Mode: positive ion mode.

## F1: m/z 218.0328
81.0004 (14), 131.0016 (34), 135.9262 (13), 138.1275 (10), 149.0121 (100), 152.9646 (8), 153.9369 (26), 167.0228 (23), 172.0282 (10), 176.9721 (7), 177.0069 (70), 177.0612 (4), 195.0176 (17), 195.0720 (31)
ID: Likely metal adduct ion. A better scan would help confirm this. Eluted at 5.4 min.

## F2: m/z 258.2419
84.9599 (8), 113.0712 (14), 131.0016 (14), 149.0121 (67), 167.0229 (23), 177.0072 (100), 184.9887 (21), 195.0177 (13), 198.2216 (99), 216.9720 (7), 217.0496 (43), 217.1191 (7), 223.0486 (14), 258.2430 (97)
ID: Likely formula C15H31NO2 ([M+H]+, ion C15H32NO2+). Much of the strong signal is not assigned to this ion. Eluted at 5.4 min.

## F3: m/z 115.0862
56.0498 (3, C3H6N+ (loss of C2H5NO)), 58.0654 (22, C3H8N+ (loss of C2H3NO)), 87.0916 (14, C4H11N2+ (loss of CO)), 115.0865 (100, C5H11N2O+ precursor)
ID: [M+H]+ of C5H10N2O; best candidate, uncertain: 1,3-Dimethyl-2-imidazolidinone, CN1CCN(C)C1=O. Eluted at 5.5 min.
Structure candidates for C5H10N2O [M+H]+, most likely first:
- 1,3-Dimethyl-2-imidazolidinone, CN1CCN(C)C1=O, p=0.68
- 1-methylpiperazin-2-one, CN1CCNCC1=O, p=0.07
- not listed, p=0.25

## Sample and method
Organism or sample type: Ceratotherium simum
Mass spectrometer: Q Exactive
Preparation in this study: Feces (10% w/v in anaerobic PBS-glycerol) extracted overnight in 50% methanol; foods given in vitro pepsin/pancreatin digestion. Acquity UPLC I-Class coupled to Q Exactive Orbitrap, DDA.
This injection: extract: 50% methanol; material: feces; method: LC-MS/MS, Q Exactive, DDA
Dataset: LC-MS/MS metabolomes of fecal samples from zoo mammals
